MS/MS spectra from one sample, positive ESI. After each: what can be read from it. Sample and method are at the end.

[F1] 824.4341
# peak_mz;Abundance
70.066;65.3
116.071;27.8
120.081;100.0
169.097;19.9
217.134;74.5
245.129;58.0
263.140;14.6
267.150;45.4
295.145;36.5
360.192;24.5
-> Best ion formula, uncertain: C45H58N7O8+. Eluted at 4.5 min.
Annotated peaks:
  360.192 = C19H26N3O4+
  295.145 = C18H19N2O2+
  267.150 = C17H19N2O+
  263.140 = C14H19N2O3+
  245.129 = C14H17N2O2+
  217.134 = C13H17N2O+
  169.097 = C8H13N2O2+
  120.081 = C8H10N+
  116.071 = C5H10NO2+
  70.066 = C4H8N+

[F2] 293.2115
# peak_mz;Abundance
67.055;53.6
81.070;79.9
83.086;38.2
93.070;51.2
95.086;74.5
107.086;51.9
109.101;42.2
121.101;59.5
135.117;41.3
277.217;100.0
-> Composition C18H29O3+; not identified further. Eluted at 5.2 min.
Annotated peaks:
  135.117 = C10H15+
  121.101 = C9H13+
  109.101 = C8H13+
  107.086 = C8H11+
  95.086 = C7H11+
  93.070 = C7H9+
  83.086 = C6H11+
  81.070 = C6H9+
  67.055 = C5H7+

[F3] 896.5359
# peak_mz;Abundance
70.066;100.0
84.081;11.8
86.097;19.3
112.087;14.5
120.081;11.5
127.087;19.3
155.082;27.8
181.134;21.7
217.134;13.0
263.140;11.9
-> By mass alone: 155.082 C7H11N2O2+, 127.087 C6H11N2O+, 120.081 C8H10N+, 112.087 C5H10N3+, 86.097 C5H12N+, 84.081 C5H10N+, 70.066 C4H8N+. No formula scored well. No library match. Eluted at 4.0 min.

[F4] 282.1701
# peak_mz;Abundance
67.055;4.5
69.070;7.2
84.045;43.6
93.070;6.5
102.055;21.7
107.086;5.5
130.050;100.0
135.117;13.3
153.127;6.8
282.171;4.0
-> A weak lead: FA 10:1 amide of glutamic acid, C15H25NO5, [M+H-H2O]+. Eluted at 4.2 min.
Annotated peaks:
  282.171 = C15H24NO4+ (precursor)
  153.127 = C10H17O+
  135.117 = C10H15+
  130.050 = C5H8NO3+
  107.086 = C8H11+
  102.055 = C4H8NO2+
  93.070 = C7H9+
  84.045 = C4H6NO+
  69.070 = C5H9+
  67.055 = C5H7+

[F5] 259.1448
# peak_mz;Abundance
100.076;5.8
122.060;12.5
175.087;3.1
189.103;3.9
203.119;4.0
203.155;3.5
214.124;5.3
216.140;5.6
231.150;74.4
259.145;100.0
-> Best ion formula, uncertain: C15H19N2O2+. Eluted at 3.9 min.
Annotated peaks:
  259.145 = C15H19N2O2+ (precursor)
  231.150 = C14H19N2O+ (CO lost)
  216.140 = C14H18NO+ (HNCO lost)
  214.124 = C14H16NO+ (CH3NO lost)
  203.155 = C13H19N2+ (C2O2 lost)
  203.119 = C12H15N2O+ (C3H4O lost)
  189.103 = C11H13N2O+ (C4H6O lost)
  175.087 = C10H11N2O+ (C5H8O lost)
  122.060 = C7H8NO+
  100.076 = C5H10NO+

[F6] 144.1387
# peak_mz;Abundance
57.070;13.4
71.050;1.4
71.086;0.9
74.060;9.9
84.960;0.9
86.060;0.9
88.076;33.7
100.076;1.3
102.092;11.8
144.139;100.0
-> Precursor loses C3H6 to 102.092, C4H8 to 88.076. Ranked ion formulas (unconfirmed): C8H18NO+, score 0.77. The first would be C8H17NO as [M+H]+. If C8H18NO+: fragment formulas: 102.092 C5H12NO+, 88.076 C4H10NO+, 74.060 C3H8NO+, 71.050 C4H7O+, 57.070 C4H9+. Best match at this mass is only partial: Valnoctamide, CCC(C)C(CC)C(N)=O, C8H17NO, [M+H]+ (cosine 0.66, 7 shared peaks). Eluted at 4.0 min.

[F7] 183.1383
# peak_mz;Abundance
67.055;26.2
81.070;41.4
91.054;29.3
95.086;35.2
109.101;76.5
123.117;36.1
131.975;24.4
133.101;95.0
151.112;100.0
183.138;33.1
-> Precursor loses CH4O to 151.112, C2H4O2 to 123.117. By mass alone: 151.112 C10H15O+, 123.117 C9H15+, 109.101 C8H13+, 95.086 C7H11+, 81.070 C6H9+, 67.055 C5H7+. No formula scored well. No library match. Eluted at 4.4 min.

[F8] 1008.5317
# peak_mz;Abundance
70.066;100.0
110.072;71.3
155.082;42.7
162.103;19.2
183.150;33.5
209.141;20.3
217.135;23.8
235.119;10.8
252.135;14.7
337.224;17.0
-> By mass alone: 162.103 C9H12N3+, 155.082 C7H11N2O2+, 110.072 C5H8N3+, 70.066 C4H8N+. No formula scored well. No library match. Eluted at 4.3 min.

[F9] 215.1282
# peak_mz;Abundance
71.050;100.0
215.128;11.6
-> Best ion formula, uncertain: C11H19O4+. Eluted at 4.2 min.
Annotated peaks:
  215.128 = C11H19O4+ (precursor)
  71.050 = C4H7O+

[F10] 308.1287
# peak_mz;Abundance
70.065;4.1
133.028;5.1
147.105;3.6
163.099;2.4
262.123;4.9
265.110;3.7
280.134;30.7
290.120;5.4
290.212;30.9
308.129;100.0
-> Best ion formula, uncertain: C19H18NO3+. Eluted at 3.9 min.
Annotated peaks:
  308.129 = C19H18NO3+ (precursor)
  280.134 = C18H18NO2+ (CO lost)
  265.110 = C17H15NO2+•
  262.123 = C18H16NO+ (CH2O2 lost)
  147.105 = C10H13N+•
  133.028 = C8H5O2+
  70.065 = C4H8N+

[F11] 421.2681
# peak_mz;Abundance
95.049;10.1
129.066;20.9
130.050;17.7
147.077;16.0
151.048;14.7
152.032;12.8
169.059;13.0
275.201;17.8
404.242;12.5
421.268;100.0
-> Precursor loses NH3 to 404.242. Ranked ion formulas (unconfirmed): C21H38N2NaO5+, score 0.55. The first would be C21H38N2O5 as [M+Na]+. If C21H38N2NaO5+: fragment formulas: 404.242 C21H35NNaO5+, 275.201 C18H27O2+, 169.059 C5H10N2NaO3+, 152.032 C5H7NNaO3+, 151.048 C5H8N2NaO2+, 147.077 C5H11N2O3+, 130.050 C5H8NO3+, 129.066 C5H9N2O2+, 95.049 C6H7O+. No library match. Eluted at 5.0 min.

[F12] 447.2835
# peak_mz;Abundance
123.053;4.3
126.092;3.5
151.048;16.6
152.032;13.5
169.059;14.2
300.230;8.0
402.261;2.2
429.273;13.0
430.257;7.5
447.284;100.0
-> Likely formula C23H40N2O5 ([M+Na]+, ion C23H40N2NaO5+). This scan alone may not settle the call. Eluted at 5.1 min.
Annotated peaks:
  447.284 = C23H40N2NaO5+ (precursor)
  430.257 = C23H37NNaO5+ (NH3 lost)
  429.273 = C23H38N2NaO4+ (H2O lost)
  300.230 = C18H31NNaO+
  169.059 = C5H10N2NaO3+
  152.032 = C5H7NNaO3+
  151.048 = C5H8N2NaO2+
  126.092 = C7H12NO+
  123.053 = C4H8N2NaO+

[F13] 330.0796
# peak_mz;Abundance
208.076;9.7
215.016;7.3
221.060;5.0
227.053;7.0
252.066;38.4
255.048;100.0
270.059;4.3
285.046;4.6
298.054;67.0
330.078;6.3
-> Best ion formula, uncertain: C17H16NO4S+. Eluted at 4.1 min.
Annotated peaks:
  330.078 = C17H16NO4S+ (precursor)
  298.054 = C16H12NO3S+ (CH4O lost)
  270.059 = C15H12NO2S+ (C2H4O2 lost)
  255.048 = C15H11O2S+ (C2H5NO2 lost)
  252.066 = C15H10NO3+ (C2H6OS lost)
  227.053 = C14H11OS+
  221.060 = C15H9O2+
  215.016 = C12H7O2S+
  208.076 = C14H10NO+

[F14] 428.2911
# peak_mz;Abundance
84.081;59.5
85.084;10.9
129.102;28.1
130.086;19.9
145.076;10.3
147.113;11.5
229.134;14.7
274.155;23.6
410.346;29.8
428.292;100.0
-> Best ion formula, uncertain: C25H38N3O3+. Eluted at 4.9 min.
Annotated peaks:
  428.292 = C25H38N3O3+ (precursor)
  274.155 = C15H20N3O2+
  229.134 = C14H17N2O+
  147.113 = C6H15N2O2+
  145.076 = C9H9N2+
  130.086 = C6H12NO2+
  129.102 = C6H13N2O+
  84.081 = C5H10N+

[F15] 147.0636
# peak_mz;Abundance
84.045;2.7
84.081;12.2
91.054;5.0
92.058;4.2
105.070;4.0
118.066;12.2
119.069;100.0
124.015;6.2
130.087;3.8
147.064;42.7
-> Composition C9H8NO+; not identified further. The selected precursor is its M+1 isotope peak. Eluted at 4.0 min.

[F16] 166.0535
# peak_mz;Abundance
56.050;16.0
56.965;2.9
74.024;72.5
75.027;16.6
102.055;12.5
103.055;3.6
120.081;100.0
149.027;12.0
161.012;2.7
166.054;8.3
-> Composition C5H12NO3S+; not identified further. Eluted at 4.6 min.

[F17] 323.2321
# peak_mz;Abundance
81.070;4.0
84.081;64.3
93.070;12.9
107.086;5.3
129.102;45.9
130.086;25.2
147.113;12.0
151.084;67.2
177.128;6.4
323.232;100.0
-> Tentatively Lys-C10:0, CCCCCCCCCC(=O)NC(CCCCN)C(=O)O (C16H32N2O3, [M+Na]+). This ion alone may not settle the call. Eluted at 4.1 min.
Annotated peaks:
  323.232 = C16H32N2NaO3+ (precursor)
  177.128 = C12H17O+
  151.084 = C6H12N2NaO+
  147.113 = C6H15N2O2+
  130.086 = C6H12NO2+
  129.102 = C6H13N2O+
  107.086 = C8H11+
  93.070 = C7H9+
  84.081 = C5H10N+
  81.070 = C6H9+

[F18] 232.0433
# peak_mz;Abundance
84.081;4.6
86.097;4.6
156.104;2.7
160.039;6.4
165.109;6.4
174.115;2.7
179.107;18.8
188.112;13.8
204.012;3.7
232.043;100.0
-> Best ion formula, uncertain: C12H10NO2S+. This ion alone may not settle the call. Eluted at 4.2 min.

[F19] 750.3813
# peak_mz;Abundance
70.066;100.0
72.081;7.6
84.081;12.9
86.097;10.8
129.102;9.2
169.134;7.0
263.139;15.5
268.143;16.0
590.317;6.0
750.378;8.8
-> By mass alone: 169.134 C9H17N2O+, 129.102 C6H13N2O+, 86.097 C5H12N+, 84.081 C5H10N+, 72.081 C4H10N+, 70.066 C4H8N+. No formula scored well. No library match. Eluted at 3.7 min.

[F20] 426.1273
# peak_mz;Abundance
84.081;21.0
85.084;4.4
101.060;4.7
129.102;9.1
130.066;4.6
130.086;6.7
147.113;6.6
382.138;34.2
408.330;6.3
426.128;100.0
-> Precursor loses CO2 to 382.138. By mass alone: 147.113 C6H15N2O2+, 130.086 C6H12NO2+, 130.066 C9H8N+, 129.102 C6H13N2O+, 101.060 C5H9O2+, 84.081 C5H10N+. Ranked ion formulas (unconfirmed): C25H20N3O2S+, score 0.46; C14H25N3O10P+, score 0.14. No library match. Eluted at 4.6 min.

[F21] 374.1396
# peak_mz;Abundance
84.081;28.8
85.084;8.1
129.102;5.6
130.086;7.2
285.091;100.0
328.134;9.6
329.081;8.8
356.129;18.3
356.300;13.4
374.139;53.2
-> Precursor loses H2O to 356.129. By mass alone: 130.086 C6H12NO2+, 129.102 C6H13N2O+, 84.081 C5H10N+. Ranked ion formulas (unconfirmed): C15H24N3O6S+, score 0.17. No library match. Eluted at 4.4 min.

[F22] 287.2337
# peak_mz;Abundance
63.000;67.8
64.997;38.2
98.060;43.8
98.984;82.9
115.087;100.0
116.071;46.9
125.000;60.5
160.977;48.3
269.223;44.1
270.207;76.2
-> Best ion formula, uncertain: C15H31N2O3+. Eluted at 4.2 min.
Annotated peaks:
  270.207 = C15H28NO3+ (NH3 lost)
  269.223 = C15H29N2O2+ (H2O lost)
  116.071 = C5H10NO2+
  115.087 = C5H11N2O+
  98.060 = C5H8NO+

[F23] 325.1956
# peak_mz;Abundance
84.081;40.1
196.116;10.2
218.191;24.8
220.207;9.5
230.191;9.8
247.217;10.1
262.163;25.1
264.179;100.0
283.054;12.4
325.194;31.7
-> Ranked ion formulas (unconfirmed): C17H29N2O2S+, score 0.52. The first would be C17H28N2O2S as [M+H]+. If C17H29N2O2S+: main product ions: 264.179 C16H26NS+, 262.163 C16H24NS+, 247.217 C16H27N2+, 230.191 C16H24N+, 220.207 C15H26N+, 218.191 C15H24N+, 196.116 C11H18NS+, 84.081 C5H10N+. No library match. Eluted at 4.0 min.

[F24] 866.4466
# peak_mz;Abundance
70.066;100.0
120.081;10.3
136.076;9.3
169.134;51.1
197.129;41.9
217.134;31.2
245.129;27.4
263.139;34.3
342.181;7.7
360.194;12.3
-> Tentatively CC(C)C(NC(=O)C(N)Cc1ccc(O)cc1)C(=O)N1CCCC1C(=O)NC(Cc1ccccc1)C(=O)N1CCCC1C(=O)N1CCCC1C(=O)NC(Cc1ccccc1)C(=O)O or a related isomer (C47H59N7O9, [M+H]+). Eluted at 4.0 min.
Annotated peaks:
  360.194 = C20H22N7+
  342.181 = C19H24N3O3+
  263.139 = C14H19N2O3+
  245.129 = C14H17N2O2+
  217.134 = C13H17N2O+
  197.129 = C10H17N2O2+
  169.134 = C9H17N2O+
  136.076 = C8H10NO+
  120.081 = C8H10N+
  70.066 = C4H8N+
Structure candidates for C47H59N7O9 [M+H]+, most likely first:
  CC(C)C(NC(=O)C(N)Cc1ccc(O)cc1)C(=O)N1CCCC1C(=O)NC(Cc1ccccc1)C(=O)N1CCCC1C(=O)N1CCCC1C(=O)NC(Cc1ccccc1)C(=O)O: 0.23
  other: 0.77

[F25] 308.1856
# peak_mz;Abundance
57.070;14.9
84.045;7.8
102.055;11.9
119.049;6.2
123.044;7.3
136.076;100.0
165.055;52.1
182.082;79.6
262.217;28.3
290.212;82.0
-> Tentatively Tyr-C8:0, CCCCCCCC(=O)NC(Cc1ccc(O)cc1)C(=O)O (C17H25NO4, [M+H]+). Eluted at 4.6 min.
Annotated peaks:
  182.082 = C9H12NO3+
  165.055 = C9H9O3+
  136.076 = C8H10NO+
  123.044 = C7H7O2+
  119.049 = C8H7O+
  102.055 = C4H8NO2+
  84.045 = C4H6NO+
  57.070 = C4H9+
Structure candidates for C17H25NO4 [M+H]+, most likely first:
  Tyr-C8:0, CCCCCCCC(=O)NC(Cc1ccc(O)cc1)C(=O)O: 0.68
  other: 0.32

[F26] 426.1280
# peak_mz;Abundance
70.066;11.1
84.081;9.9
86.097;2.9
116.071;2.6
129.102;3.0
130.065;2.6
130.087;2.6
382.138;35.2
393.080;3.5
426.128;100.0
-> Precursor loses CO2 to 382.138. By mass alone: 130.087 C6H12NO2+, 130.065 C9H8N+, 129.102 C6H13N2O+, 116.071 C5H10NO2+, 86.097 C5H12N+, 84.081 C5H10N+, 70.066 C4H8N+. Ranked ion formulas (unconfirmed): C25H20N3O2S+, score 0.22. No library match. Eluted at 4.3 min.

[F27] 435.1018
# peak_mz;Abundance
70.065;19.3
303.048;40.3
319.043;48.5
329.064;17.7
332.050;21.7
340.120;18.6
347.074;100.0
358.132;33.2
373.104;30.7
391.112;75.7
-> Precursor loses CO2 to 391.112. By mass alone: 70.065 C4H8N+. Ranked ion formulas (unconfirmed): C23H19N2O5S+, score 0.26. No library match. Eluted at 4.2 min.

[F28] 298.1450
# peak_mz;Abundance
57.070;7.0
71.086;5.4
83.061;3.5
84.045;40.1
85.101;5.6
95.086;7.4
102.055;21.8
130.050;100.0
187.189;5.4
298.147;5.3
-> By mass alone: 102.055 C4H8NO2+, 95.086 C7H11+, 85.101 C6H13+, 84.045 C4H6NO+, 71.086 C5H11+, 57.070 C4H9+. Ranked ion formulas (unconfirmed): C18H20NO3+, score 0.34. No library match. Eluted at 4.9 min.

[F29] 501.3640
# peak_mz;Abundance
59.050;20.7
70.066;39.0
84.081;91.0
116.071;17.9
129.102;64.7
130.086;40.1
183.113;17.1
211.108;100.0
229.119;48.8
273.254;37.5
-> By mass alone: 130.086 C6H12NO2+, 129.102 C6H13N2O+, 116.071 C5H10NO2+, 84.081 C5H10N+, 70.066 C4H8N+, 59.050 C3H7O+. No formula scored well. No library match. Eluted at 4.6 min.

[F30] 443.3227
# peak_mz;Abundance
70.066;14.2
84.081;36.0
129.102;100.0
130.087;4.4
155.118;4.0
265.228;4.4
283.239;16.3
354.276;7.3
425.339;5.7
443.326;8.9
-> By mass alone: 129.102 C6H13N2O+, 84.081 C5H10N+, 70.066 C4H8N+. Ranked ion formulas (unconfirmed): C22H43N4O5+, score 0.21. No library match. Eluted at 4.1 min.

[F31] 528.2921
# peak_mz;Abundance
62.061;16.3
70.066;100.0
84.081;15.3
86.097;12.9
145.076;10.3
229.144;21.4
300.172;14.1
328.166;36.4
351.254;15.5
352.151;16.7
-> By mass alone: 145.076 C9H9N2+, 86.097 C5H12N+, 84.081 C5H10N+, 70.066 C4H8N+, 62.061 C2H8NO+. No formula scored well. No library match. Eluted at 3.8 min.

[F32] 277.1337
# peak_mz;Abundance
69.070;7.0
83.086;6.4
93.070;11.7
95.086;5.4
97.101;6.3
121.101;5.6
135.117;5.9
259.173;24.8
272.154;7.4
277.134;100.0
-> By mass alone: 135.117 C10H15+, 121.101 C9H13+, 97.101 C7H13+, 95.086 C7H11+, 93.070 C7H9+, 83.086 C6H11+, 69.070 C5H9+. No formula scored well. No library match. Eluted at 4.7 min.

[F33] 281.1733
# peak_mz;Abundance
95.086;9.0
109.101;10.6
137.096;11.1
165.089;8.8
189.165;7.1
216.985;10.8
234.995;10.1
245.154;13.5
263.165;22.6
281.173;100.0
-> By mass alone: 137.096 C9H13O+, 109.101 C8H13+, 95.086 C7H11+. No formula scored well. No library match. Eluted at 4.7 min.

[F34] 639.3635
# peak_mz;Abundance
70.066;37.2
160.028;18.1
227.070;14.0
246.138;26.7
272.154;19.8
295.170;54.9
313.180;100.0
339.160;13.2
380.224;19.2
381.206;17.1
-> By mass alone: 70.066 C4H8N+. No formula scored well. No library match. Eluted at 4.6 min.

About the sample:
Source given for the study: Bacteria
MS platform: Q Exactive
Study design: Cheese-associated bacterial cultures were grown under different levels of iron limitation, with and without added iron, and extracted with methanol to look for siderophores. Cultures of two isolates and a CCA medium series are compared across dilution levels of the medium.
Strain: JB182
Project: Cheese culture extracts 20190516
